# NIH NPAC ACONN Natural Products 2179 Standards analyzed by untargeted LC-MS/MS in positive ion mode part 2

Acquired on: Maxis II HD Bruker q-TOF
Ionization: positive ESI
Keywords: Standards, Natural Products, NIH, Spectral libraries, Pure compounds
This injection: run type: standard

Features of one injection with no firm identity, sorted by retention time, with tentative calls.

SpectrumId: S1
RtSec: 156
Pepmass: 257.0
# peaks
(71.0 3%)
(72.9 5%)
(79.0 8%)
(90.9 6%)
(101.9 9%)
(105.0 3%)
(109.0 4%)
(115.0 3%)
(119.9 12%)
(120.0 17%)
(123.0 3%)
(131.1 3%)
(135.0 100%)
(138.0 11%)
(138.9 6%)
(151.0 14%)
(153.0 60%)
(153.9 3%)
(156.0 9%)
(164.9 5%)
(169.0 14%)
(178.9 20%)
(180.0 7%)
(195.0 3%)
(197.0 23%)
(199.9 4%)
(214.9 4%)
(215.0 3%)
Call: Reads as inorganic or metal-containing ion.

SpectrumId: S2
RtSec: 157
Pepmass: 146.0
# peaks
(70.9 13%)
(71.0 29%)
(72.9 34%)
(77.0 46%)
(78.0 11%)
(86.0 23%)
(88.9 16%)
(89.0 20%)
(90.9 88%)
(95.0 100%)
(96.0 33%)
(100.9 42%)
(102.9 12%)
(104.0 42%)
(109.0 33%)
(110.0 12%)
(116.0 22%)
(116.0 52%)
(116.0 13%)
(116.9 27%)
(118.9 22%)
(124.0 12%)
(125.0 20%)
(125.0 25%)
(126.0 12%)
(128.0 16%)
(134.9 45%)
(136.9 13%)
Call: Reads as inorganic or metal-containing ion. This scan alone may not settle the call.

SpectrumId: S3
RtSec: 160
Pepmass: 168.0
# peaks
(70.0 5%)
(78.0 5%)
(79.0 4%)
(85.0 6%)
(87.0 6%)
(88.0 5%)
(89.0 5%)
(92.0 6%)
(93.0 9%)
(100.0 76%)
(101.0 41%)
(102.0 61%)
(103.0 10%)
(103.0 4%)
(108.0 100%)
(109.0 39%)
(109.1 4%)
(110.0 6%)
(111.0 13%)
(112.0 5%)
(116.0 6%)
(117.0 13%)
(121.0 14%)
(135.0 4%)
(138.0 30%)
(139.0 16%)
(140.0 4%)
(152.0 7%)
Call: Likely magnesium adduct ion: MgC5H8N2OS+.

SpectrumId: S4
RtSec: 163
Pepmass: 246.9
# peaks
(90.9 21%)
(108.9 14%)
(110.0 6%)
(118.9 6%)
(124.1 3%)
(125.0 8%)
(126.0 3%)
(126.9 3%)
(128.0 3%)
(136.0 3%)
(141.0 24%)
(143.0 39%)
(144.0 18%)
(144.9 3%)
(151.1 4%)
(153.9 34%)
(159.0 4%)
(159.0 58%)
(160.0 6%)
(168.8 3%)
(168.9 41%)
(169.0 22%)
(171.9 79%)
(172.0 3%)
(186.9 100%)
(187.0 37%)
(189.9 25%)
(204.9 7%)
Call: Reads as inorganic or metal-containing ion. This scan alone may not settle the call.

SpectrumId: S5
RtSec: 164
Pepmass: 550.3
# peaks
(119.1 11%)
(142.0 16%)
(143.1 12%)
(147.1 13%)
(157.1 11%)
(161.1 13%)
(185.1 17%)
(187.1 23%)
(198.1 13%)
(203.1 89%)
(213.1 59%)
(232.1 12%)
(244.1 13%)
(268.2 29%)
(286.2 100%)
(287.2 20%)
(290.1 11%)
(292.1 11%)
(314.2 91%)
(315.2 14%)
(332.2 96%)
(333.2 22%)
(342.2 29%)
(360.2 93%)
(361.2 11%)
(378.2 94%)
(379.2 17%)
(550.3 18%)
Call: Ion C28H40NO10+, likely [M+H]+ of C28H39NO10; structure open. Class: Carboxylic acids and derivatives.
Chance of each structure for C28H39NO10 [M+H]+: CC(O)C(O)C=CC=CC(=O)OC1C(O)C2=C(C(=O)N(C(CCC(=O)O)C(=O)O)C2)C2(C)CCCC(C)(C)C12 (0.49); none of these (0.51)

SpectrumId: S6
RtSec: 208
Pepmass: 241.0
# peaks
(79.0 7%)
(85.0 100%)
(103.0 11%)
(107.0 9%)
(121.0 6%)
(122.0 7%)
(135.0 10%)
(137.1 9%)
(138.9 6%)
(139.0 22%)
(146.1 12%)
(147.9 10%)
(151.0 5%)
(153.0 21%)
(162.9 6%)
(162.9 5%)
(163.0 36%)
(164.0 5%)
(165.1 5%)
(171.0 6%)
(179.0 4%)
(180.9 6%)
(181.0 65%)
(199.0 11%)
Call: Reads as inorganic or metal-containing ion. This scan alone may not settle the call.

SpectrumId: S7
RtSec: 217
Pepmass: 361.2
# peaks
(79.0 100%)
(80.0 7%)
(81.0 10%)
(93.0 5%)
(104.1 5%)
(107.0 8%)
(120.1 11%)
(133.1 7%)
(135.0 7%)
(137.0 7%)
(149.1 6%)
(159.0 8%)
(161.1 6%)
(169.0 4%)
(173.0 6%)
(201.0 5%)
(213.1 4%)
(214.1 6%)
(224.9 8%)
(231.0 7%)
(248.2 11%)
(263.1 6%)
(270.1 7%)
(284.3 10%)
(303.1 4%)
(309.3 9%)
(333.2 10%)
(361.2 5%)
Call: Tentative composition C20H25O6+. This scan alone may not settle the call.

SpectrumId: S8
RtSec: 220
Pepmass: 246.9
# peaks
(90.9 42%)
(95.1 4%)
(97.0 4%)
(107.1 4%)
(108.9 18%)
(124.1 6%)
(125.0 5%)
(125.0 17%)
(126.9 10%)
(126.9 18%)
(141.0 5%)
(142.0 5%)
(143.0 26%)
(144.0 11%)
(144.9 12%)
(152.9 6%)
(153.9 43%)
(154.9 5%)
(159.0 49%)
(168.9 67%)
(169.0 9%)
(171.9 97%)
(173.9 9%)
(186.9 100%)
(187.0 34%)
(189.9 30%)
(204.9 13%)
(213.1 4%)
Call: Reads as inorganic or metal-containing ion.

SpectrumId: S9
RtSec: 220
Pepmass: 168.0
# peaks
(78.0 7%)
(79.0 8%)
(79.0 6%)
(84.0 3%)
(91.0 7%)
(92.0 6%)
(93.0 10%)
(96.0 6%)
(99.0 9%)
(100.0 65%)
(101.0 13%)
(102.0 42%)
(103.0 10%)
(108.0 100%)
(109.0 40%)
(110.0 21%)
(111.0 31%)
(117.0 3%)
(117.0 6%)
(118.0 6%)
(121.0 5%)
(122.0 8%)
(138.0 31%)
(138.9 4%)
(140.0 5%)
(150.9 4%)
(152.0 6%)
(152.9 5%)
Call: Likely magnesium adduct ion: MgC5H8N2OS+.

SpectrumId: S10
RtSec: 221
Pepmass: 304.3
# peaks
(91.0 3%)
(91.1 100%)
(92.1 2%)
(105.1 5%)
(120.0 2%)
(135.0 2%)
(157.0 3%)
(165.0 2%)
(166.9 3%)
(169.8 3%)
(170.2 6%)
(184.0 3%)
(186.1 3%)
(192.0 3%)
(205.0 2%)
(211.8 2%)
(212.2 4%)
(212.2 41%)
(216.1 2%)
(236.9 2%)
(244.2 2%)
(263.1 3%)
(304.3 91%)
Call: Composition C21H38N+; not identified further. This scan alone may not settle the call.

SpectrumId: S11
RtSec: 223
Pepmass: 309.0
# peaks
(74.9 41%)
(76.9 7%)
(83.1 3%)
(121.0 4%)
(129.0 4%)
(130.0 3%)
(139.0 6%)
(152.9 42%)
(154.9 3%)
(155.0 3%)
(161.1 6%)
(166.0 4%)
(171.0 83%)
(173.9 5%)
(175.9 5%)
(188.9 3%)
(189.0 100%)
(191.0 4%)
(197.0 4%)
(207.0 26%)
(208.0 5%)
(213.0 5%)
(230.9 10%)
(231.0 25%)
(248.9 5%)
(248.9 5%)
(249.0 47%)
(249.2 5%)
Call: Reads as inorganic or metal-containing ion.

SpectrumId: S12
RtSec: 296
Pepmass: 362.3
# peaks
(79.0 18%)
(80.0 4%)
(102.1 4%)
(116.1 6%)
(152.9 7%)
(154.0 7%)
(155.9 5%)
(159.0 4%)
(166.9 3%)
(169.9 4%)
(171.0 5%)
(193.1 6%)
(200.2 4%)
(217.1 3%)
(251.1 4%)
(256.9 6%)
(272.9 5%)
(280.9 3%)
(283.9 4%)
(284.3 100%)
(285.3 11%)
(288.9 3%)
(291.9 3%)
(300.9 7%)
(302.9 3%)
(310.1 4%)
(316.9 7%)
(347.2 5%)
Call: Tentative composition C23H40NO2+. This scan alone may not settle the call.

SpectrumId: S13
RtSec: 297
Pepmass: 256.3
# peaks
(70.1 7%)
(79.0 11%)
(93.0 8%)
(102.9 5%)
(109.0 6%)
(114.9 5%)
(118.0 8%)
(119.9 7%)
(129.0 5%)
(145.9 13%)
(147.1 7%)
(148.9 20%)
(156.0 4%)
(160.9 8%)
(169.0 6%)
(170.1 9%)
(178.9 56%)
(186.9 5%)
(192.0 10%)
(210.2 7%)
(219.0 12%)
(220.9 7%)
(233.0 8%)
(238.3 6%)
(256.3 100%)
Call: Tentative composition C16H34NO+. This scan alone may not settle the call.

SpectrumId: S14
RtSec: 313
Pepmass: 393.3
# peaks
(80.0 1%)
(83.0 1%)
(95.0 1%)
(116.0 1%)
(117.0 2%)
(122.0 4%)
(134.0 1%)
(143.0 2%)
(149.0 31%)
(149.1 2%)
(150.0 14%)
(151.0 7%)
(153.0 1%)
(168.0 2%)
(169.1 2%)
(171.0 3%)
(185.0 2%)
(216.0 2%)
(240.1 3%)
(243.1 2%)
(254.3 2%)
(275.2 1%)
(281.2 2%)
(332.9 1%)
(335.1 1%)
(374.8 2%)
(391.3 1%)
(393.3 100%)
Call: Composition C22H42NaO4+; not identified further. This scan alone may not settle the call.

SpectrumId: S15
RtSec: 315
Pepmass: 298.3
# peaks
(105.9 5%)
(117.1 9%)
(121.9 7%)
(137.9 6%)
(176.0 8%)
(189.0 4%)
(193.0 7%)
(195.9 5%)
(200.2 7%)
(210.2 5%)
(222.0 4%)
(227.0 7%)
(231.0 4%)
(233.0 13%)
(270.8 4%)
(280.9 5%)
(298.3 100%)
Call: Tentative composition C19H40NO+. This scan alone may not settle the call.

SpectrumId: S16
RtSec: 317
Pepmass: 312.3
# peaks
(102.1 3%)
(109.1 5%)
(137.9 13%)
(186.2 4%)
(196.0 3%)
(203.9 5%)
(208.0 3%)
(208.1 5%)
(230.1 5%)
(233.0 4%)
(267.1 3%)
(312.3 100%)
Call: Composition C20H42NO+; not identified further. This scan alone may not settle the call.

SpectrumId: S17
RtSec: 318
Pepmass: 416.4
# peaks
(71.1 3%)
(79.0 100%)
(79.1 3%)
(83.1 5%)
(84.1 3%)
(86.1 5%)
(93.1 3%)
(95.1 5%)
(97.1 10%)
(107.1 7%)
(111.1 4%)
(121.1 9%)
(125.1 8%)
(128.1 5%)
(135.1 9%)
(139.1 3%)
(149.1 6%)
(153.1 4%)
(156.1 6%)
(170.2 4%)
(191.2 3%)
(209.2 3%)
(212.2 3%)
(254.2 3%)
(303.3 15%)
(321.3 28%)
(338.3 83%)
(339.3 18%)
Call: Tentative composition C27H46NO2+. This scan alone may not settle the call.

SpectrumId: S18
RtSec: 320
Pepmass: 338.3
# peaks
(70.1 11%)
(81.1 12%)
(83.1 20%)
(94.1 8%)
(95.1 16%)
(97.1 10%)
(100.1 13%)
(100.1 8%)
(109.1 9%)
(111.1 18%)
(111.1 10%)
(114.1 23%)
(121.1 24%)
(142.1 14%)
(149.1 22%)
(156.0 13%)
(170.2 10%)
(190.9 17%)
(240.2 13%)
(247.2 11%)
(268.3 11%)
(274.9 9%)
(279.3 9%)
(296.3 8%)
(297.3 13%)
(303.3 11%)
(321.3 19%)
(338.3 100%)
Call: Tentative composition C22H44NO+.

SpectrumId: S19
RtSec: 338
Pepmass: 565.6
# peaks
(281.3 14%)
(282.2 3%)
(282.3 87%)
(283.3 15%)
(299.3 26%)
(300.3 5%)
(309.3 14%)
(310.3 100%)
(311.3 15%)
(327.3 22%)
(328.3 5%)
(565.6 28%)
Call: [M+H]+ of C36H72N2O2; probably N-[2-(hexadecanoylamino)ethyl]octadecanamide, CCCCCCCCCCCCCCCCCC(=O)NCCNC(=O)CCCCCCCCCCCCCCC or a near isomer.
Chance of each structure for C36H72N2O2 [M+H]+: N-[2-(hexadecanoylamino)ethyl]octadecanamide, CCCCCCCCCCCCCCCCCC(=O)NCCNC(=O)CCCCCCCCCCCCCCC (0.73); none of these (0.27)
